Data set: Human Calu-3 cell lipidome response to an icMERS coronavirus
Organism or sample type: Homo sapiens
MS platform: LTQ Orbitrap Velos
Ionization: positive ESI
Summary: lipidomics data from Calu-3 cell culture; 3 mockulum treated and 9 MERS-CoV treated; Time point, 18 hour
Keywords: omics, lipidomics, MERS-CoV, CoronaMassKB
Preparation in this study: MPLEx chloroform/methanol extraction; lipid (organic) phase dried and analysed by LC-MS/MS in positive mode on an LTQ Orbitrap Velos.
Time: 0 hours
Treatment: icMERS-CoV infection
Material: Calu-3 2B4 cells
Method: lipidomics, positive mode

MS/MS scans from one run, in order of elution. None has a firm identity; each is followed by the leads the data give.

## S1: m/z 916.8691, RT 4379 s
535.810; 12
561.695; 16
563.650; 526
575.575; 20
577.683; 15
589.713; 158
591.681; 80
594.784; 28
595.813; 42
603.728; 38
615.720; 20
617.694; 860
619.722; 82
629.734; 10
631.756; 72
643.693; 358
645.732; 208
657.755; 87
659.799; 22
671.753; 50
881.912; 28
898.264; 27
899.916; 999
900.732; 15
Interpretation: Tentative composition C59H114NO5+. A better scan would help confirm this.

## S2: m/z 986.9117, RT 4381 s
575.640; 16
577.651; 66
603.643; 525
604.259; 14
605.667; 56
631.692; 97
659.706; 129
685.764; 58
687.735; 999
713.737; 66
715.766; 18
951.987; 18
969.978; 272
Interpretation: The ion is C63H120NO6+. A better scan would help confirm this.

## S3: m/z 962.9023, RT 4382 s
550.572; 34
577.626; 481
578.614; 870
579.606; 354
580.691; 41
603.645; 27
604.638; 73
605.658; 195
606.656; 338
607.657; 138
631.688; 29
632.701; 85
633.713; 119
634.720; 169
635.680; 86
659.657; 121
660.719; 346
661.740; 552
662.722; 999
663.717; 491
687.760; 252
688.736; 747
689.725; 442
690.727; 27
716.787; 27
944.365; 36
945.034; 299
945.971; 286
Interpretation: Tentative composition C61H118NO6+. What was isolated is the M+2 isotope of that ion.

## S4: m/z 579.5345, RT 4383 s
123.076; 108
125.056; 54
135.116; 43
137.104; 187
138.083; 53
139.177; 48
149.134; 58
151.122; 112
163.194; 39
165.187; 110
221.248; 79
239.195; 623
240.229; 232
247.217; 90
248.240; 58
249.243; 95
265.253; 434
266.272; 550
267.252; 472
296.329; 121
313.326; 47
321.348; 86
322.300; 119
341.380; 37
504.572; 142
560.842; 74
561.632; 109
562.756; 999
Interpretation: The ion is C37H71O4+. A better scan would help confirm this.

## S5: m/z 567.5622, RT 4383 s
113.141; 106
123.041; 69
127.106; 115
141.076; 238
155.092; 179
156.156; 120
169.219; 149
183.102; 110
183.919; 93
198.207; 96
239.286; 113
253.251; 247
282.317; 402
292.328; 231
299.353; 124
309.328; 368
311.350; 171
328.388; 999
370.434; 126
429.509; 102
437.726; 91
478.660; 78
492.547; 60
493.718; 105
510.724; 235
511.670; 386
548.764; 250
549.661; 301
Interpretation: Tentative composition C39H71N2+. A better scan would help confirm this.

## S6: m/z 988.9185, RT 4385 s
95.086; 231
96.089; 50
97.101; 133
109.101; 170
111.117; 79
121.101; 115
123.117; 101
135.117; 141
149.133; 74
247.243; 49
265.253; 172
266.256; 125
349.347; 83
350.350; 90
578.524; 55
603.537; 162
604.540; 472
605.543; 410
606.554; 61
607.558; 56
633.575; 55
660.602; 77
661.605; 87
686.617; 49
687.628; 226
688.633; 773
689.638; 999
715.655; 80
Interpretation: Tentative composition C63H120NO6+. What was isolated is the M+2 isotope of that ion.

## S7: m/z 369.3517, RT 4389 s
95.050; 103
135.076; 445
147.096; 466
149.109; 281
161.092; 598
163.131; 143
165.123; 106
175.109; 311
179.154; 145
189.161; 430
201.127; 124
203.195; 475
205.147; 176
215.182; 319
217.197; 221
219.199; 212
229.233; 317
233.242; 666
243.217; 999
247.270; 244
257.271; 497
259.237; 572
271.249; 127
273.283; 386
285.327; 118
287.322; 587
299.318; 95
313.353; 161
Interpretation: Tentative composition C27H45+. A better scan would help confirm this. Much of the strong signal is not assigned to this ion.

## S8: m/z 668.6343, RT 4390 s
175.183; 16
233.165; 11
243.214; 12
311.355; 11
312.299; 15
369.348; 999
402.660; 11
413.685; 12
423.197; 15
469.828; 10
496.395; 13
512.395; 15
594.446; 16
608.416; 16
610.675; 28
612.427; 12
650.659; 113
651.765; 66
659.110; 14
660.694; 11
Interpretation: A weak lead: CE 18:1, C45H78O2, [M+NH4]+.

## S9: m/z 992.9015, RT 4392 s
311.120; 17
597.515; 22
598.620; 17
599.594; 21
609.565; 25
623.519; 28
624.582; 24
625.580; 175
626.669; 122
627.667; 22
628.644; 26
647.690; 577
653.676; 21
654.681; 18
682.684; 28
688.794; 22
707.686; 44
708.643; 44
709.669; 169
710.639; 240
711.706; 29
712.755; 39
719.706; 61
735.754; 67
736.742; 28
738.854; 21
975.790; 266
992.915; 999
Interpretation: Tentative composition C65H118NO5+. A better scan would help confirm this.

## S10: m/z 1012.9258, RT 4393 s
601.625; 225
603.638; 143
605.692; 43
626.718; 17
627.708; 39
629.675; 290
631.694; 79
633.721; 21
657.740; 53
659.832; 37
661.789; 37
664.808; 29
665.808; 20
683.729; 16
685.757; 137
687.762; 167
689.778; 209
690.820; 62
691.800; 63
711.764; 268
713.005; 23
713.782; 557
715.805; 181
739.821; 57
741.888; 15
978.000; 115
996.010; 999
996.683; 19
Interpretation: Tentative composition C65H122NO6+.

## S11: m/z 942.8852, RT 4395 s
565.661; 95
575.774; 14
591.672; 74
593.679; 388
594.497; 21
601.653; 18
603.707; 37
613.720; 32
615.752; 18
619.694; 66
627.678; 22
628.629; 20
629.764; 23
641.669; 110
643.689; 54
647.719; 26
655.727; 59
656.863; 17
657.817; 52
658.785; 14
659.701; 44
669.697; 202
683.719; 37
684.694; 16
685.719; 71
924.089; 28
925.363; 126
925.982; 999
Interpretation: Tentative composition C61H116NO5+. A better scan would help confirm this. Much of the strong signal is not assigned to this ion.

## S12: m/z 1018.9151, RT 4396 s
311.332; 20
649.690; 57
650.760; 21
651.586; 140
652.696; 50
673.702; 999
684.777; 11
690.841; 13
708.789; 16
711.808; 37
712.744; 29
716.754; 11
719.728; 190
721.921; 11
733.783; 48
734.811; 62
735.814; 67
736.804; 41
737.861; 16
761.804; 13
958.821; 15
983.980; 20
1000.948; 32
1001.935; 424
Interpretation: Tentative composition C67H120NO5+. A better scan would help confirm this.

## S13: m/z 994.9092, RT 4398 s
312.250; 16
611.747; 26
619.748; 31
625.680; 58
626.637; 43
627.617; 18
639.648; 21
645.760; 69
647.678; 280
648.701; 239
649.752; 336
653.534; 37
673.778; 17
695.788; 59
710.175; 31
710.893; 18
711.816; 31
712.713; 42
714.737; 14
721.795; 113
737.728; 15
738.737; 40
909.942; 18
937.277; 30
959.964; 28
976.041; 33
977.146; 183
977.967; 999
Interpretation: Tentative composition C65H118NO5+. What was isolated is the M+2 isotope of that ion.

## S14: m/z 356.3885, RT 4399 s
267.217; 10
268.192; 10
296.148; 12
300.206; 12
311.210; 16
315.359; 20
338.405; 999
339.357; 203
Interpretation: Tentative composition C23H50NO+. A better scan would help confirm this.

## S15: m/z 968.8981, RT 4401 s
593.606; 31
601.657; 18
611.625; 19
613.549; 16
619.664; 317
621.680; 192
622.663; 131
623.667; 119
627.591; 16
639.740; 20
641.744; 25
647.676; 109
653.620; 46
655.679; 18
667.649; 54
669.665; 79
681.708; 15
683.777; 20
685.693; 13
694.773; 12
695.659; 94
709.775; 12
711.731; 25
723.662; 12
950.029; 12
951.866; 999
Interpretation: Tentative composition C63H118NO5+. A better scan would help confirm this.
